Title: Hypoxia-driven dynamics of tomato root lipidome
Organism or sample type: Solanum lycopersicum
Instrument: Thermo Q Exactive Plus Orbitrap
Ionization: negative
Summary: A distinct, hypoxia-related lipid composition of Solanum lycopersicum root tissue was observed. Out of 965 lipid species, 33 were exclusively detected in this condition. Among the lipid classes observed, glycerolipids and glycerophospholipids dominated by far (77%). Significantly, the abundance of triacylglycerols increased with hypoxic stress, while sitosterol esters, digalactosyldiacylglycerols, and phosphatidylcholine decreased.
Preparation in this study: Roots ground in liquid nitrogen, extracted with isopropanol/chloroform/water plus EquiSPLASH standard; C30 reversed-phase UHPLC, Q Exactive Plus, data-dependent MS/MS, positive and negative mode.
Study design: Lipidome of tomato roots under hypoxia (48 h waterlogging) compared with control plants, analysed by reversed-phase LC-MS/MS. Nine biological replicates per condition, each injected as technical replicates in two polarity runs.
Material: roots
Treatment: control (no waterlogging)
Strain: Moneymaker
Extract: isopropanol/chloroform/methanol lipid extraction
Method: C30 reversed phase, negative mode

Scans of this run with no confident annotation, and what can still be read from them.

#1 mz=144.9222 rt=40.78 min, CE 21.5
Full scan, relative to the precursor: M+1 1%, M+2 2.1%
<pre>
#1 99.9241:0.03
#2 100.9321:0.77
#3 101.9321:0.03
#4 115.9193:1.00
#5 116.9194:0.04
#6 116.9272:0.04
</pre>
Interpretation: Likely inorganic or metal-containing ion. (p = 0.80)

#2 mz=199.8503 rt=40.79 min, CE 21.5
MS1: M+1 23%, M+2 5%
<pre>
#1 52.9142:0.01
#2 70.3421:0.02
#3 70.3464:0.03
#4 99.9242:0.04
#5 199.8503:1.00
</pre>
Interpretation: Likely inorganic or metal-containing ion. This scan alone may not settle the call. (p = 0.78)

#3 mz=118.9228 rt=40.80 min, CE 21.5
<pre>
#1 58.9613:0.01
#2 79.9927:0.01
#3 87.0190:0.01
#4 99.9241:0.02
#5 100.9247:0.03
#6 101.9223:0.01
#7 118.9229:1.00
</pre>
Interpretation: Likely inorganic or metal-containing ion. (p = 0.80)

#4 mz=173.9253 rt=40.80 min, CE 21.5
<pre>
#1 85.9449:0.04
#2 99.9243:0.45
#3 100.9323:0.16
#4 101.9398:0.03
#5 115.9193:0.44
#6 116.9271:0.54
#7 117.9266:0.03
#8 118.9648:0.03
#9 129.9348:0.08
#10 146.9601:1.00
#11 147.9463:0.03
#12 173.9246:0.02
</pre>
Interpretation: Likely inorganic or metal-containing ion. (p = 0.80)

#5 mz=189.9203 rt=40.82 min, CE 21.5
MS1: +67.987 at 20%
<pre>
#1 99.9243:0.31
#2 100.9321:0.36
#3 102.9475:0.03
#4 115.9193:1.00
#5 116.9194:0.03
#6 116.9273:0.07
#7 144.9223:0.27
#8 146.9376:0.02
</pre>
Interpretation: Likely inorganic or metal-containing ion. (p = 0.80)

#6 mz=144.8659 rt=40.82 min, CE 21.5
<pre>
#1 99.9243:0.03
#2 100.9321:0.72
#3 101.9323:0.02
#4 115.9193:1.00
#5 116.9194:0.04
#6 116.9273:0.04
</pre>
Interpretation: Likely inorganic or metal-containing ion. (p = 0.80) The spectrum may be mixed.

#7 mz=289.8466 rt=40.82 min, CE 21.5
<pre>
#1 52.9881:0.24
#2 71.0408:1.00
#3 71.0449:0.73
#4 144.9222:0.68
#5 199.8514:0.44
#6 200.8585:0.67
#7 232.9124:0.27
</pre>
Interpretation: Likely inorganic or metal-containing ion. (p = 0.80)

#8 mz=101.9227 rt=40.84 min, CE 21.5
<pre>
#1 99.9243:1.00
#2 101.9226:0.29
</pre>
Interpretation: Likely inorganic or metal-containing ion. This scan alone may not settle the call. (p = 0.78) The spectrum may be mixed.
